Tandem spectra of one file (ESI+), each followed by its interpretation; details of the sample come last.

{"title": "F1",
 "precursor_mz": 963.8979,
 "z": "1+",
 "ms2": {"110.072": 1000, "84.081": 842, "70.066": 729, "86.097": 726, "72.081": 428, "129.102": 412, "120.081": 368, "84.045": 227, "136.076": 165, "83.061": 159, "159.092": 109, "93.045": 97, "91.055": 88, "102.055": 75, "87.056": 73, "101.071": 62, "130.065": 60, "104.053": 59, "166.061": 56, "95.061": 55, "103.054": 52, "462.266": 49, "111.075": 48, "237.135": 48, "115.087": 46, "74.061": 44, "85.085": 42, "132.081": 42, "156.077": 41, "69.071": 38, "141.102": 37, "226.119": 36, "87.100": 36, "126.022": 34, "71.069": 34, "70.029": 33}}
Small ions: 159.092 C10H11N2+, 130.065 C9H8N+, 120.081 C8H10N+, 110.072 C5H8N3+, 103.054 C8H7+, 102.055 C4H8NO2+, 101.071 C4H9N2O+, 95.061 C5H7N2+, 93.045 C5H5N2+, 91.055 C7H7+, 87.056 C3H7N2O+, 86.097 C5H12N+, 84.081 C5H10N+, 84.045 C4H6NO+, 83.061 C4H7N2+, 72.081 C4H10N+, 70.066 C4H8N+. tR 2.7 min.

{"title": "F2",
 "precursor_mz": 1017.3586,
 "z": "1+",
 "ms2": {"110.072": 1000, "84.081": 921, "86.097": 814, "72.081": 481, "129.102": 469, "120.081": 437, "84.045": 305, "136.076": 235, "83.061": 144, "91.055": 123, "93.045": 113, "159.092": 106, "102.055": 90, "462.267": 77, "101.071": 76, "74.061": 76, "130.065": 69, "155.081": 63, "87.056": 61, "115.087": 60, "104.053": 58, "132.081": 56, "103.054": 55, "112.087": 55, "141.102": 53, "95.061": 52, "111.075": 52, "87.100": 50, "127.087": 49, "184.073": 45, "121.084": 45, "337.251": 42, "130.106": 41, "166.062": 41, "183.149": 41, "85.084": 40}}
Small ions: 159.092 C10H11N2+, 132.081 C9H10N+, 130.065 C9H8N+, 120.081 C8H10N+, 115.087 C5H11N2O+, 112.087 C5H10N3+, 110.072 C5H8N3+, 103.054 C8H7+, 102.055 C4H8NO2+, 101.071 C4H9N2O+, 95.061 C5H7N2+, 93.045 C5H5N2+, 91.055 C7H7+, 87.056 C3H7N2O+, 86.097 C5H12N+, 84.081 C5H10N+, 84.045 C4H6NO+, 83.061 C4H7N2+, 74.061 C3H8NO+, 72.081 C4H10N+. tR 2.7 min.

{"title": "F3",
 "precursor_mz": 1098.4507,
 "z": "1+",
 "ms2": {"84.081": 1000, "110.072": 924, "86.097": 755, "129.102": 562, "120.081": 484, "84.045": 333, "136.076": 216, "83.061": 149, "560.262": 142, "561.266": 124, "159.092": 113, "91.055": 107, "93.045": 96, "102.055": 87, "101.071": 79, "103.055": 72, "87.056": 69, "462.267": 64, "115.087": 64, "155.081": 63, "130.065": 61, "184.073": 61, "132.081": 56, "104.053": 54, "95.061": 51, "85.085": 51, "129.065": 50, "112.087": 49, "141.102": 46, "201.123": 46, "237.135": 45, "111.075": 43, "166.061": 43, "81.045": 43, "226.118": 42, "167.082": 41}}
Small ions: 159.092 C10H11N2+, 132.081 C9H10N+, 130.065 C9H8N+, 120.081 C8H10N+, 115.087 C5H11N2O+, 110.072 C5H8N3+, 103.055 C8H7+, 102.055 C4H8NO2+, 101.071 C4H9N2O+, 95.061 C5H7N2+, 93.045 C5H5N2+, 91.055 C7H7+, 87.056 C3H7N2O+, 86.097 C5H12N+, 84.081 C5H10N+, 84.045 C4H6NO+, 83.061 C4H7N2+. tR 2.7 min.

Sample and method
Organism or sample type: Golden Syrian hamster
Acquired on: Q Exactive Plus
Study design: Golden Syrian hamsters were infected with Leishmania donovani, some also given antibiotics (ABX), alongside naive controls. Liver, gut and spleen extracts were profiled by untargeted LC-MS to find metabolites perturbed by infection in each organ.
Treatment: antibiotics
Material: gut
Health: infected with Leishmania donovani
Method: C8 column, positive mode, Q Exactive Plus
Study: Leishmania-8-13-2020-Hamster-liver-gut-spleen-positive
